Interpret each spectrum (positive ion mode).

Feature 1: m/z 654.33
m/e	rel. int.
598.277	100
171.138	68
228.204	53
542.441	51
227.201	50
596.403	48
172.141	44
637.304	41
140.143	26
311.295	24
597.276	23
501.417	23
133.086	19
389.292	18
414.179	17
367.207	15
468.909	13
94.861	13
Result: Small ions: 171.138 C10H19O2+, 140.143 C9H18N+, 133.086 C6H13O3+. No confident formula. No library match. Retention time: 26.8 min.

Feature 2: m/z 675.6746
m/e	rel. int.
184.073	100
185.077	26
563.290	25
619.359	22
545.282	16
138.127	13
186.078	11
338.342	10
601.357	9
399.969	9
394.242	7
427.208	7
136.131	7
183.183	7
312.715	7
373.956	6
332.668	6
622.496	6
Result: Small ions: 138.127 C9H16N+. No confident formula. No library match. Retention time: 37.5 min.

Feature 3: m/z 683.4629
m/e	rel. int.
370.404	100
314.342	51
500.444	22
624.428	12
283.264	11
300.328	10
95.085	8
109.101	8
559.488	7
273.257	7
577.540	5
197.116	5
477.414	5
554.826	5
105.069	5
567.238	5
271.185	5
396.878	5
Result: Small ions: 109.101 C8H13+, 95.085 C7H11+. No confident formula. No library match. Retention time: 41.0 min.

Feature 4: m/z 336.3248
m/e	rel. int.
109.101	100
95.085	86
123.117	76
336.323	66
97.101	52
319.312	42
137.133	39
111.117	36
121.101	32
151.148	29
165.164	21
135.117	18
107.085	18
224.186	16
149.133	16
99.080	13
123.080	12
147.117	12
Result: Small ions: 165.164 C12H21+, 151.148 C11H19+, 149.133 C11H17+, 137.133 C10H17+, 135.117 C10H15+, 123.117 C9H15+, 123.080 C8H11O+, 121.101 C9H13+, 111.117 C8H15+, 109.101 C8H13+, 107.085 C8H11+, 97.101 C7H13+, 95.085 C7H11+. No confident formula. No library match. Retention time: 26.8 min.

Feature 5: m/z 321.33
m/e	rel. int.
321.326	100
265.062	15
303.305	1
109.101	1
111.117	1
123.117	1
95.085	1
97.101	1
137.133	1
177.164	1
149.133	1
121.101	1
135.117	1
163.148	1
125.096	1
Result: Small ions: 111.117 C8H15+, 109.101 C8H13+, 97.101 C7H13+, 95.085 C7H11+. No confident formula. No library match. Retention time: 32.1 min.

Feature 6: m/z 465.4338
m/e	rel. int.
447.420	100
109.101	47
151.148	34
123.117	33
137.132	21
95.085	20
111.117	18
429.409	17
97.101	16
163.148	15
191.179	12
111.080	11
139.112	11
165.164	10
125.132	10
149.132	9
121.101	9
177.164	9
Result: Small ions: 165.164 C12H21+, 163.148 C12H19+, 151.148 C11H19+, 149.132 C11H17+, 139.112 C9H15O+, 137.132 C10H17+, 125.132 C9H17+, 123.117 C9H15+, 121.101 C9H13+, 111.117 C8H15+, 109.101 C8H13+, 97.101 C7H13+, 95.085 C7H11+. No confident formula. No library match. Retention time: 31.9 min.

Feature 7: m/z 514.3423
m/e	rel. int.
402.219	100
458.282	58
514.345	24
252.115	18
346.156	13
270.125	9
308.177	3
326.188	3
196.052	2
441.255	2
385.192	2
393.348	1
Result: No confident formula. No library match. Retention time: 34.4 min.

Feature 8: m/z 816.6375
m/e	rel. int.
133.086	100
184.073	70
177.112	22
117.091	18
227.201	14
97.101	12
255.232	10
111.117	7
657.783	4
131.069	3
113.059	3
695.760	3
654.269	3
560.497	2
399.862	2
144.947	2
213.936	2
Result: Small ions: 133.086 C6H13O3+, 117.091 C6H13O2+, 111.117 C8H15+, 97.101 C7H13+. No confident formula. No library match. Retention time: 30.2 min.

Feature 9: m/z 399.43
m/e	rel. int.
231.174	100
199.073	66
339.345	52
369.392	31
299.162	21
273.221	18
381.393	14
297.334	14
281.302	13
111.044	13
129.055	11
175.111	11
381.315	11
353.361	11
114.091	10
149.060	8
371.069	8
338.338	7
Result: Small ions: 129.055 C6H9O3+, 111.044 C6H7O2+. No confident formula. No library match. Retention time: 39.8 min.

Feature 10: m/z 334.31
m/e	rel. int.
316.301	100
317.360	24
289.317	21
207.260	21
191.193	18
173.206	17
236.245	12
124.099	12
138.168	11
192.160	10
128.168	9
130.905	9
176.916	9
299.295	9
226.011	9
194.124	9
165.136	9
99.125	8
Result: No confident formula. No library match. Retention time: 37.3 min.

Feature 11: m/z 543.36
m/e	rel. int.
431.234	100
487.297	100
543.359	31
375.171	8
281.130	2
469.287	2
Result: No confident formula. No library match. Retention time: 38.7 min.

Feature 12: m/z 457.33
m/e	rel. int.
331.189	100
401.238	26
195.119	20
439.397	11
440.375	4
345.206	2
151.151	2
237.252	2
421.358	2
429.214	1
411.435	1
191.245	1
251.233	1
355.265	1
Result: No confident formula. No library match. Retention time: 26.8 min.

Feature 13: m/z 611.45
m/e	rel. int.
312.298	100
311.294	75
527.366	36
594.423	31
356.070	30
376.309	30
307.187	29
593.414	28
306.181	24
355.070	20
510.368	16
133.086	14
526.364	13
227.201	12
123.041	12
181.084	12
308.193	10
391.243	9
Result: Small ions: 133.086 C6H13O3+. No confident formula. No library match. Retention time: 28.0 min.

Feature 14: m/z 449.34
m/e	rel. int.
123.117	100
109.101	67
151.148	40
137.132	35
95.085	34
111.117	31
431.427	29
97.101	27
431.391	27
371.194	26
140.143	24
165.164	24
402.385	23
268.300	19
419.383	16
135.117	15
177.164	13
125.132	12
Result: Small ions: 165.164 C12H21+, 151.148 C11H19+, 140.143 C9H18N+, 137.132 C10H17+, 135.117 C10H15+, 125.132 C9H17+, 123.117 C9H15+, 111.117 C8H15+, 109.101 C8H13+, 97.101 C7H13+, 95.085 C7H11+. No confident formula. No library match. Retention time: 36.9 min.

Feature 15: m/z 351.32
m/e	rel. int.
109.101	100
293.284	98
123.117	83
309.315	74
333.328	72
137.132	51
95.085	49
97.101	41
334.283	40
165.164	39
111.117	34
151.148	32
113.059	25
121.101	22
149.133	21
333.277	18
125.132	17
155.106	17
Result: Small ions: 151.148 C11H19+, 149.133 C11H17+, 137.132 C10H17+, 125.132 C9H17+, 123.117 C9H15+, 121.101 C9H13+, 111.117 C8H15+, 109.101 C8H13+, 97.101 C7H13+, 95.085 C7H11+. No confident formula. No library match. Retention time: 27.8 min.

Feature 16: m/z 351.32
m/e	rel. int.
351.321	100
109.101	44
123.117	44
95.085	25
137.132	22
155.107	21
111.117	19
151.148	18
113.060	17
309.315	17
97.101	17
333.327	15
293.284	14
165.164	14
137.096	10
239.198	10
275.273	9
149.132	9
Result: Small ions: 151.148 C11H19+, 149.132 C11H17+, 137.132 C10H17+, 137.096 C9H13O+, 123.117 C9H15+, 111.117 C8H15+, 109.101 C8H13+, 97.101 C7H13+, 95.085 C7H11+. No confident formula. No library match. Retention time: 29.4 min.

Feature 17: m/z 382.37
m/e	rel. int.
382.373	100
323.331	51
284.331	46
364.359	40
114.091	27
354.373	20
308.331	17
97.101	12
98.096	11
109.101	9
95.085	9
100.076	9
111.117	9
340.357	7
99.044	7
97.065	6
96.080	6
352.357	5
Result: Small ions: 114.091 C6H12NO+, 111.117 C8H15+, 109.101 C8H13+, 98.096 C6H12N+, 97.101 C7H13+, 96.080 C6H10N+, 95.085 C7H11+. No confident formula. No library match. Retention time: 38.2 min.

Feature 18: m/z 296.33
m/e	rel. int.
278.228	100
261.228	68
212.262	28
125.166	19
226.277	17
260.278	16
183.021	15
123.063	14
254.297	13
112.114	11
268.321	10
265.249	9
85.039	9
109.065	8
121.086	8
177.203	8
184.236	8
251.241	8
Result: Small ions: 85.039 C3H5N2O+. No confident formula. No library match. Retention time: 35.3 min.

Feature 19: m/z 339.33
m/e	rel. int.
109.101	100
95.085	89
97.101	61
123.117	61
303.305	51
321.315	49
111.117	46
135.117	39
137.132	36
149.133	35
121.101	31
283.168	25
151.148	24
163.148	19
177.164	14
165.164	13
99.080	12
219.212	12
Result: Small ions: 137.132 C10H17+, 135.117 C10H15+, 123.117 C9H15+, 121.101 C9H13+, 111.117 C8H15+, 109.101 C8H13+, 97.101 C7H13+, 95.085 C7H11+. No confident formula. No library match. Retention time: 30.5 min.

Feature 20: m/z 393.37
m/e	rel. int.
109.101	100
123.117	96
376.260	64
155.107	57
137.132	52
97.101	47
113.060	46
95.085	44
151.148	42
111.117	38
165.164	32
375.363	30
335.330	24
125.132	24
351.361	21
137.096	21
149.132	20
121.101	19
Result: Small ions: 165.164 C12H21+, 155.107 C9H15O2+, 151.148 C11H19+, 149.132 C11H17+, 137.132 C10H17+, 125.132 C9H17+, 123.117 C9H15+, 121.101 C9H13+, 111.117 C8H15+, 109.101 C8H13+, 97.101 C7H13+, 95.085 C7H11+. No confident formula. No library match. Retention time: 40.5 min.

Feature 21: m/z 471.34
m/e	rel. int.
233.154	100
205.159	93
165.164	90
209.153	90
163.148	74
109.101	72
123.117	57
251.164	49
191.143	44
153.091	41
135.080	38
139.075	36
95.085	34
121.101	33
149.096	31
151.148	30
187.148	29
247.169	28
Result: Small ions: 165.164 C12H21+, 163.148 C12H19+, 151.148 C11H19+, 149.096 C10H13O+, 135.080 C9H11O+, 123.117 C9H15+, 121.101 C9H13+, 109.101 C8H13+, 95.085 C7H11+. No confident formula. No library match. Retention time: 29.1 min.

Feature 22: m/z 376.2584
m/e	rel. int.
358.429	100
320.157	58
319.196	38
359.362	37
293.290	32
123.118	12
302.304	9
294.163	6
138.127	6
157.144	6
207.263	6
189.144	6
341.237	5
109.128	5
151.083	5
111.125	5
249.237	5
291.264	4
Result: Small ions: 157.144 C7H17N4+, 138.127 C9H16N+. No confident formula. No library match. Retention time: 39.0 min.

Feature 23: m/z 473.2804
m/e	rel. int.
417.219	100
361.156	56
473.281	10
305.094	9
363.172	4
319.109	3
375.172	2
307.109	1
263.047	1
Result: No confident formula. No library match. Retention time: 27.1 min.

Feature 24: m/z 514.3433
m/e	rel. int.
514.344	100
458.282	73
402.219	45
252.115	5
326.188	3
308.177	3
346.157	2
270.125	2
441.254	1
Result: No confident formula. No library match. Retention time: 37.3 min.

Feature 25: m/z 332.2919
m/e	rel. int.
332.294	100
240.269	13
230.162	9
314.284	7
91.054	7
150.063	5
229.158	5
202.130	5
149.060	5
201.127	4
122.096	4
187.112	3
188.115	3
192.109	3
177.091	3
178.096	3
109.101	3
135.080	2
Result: Small ions: 122.096 C8H12N+, 109.101 C8H13+, 91.054 C7H7+. No confident formula. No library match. Retention time: 27.7 min.

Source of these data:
Source: Homo sapiens
Acquired on: LTQ Orbitrap Velos
Method: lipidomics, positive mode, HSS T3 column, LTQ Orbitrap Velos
Treatment: icMERS-CoV infection
Extract: MPLEx chloroform phase (lipids)
Material: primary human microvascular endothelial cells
Time: 48 h
Study: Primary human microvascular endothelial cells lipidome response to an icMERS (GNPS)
Tags: omics, lipidomics, MERS-CoV
Repository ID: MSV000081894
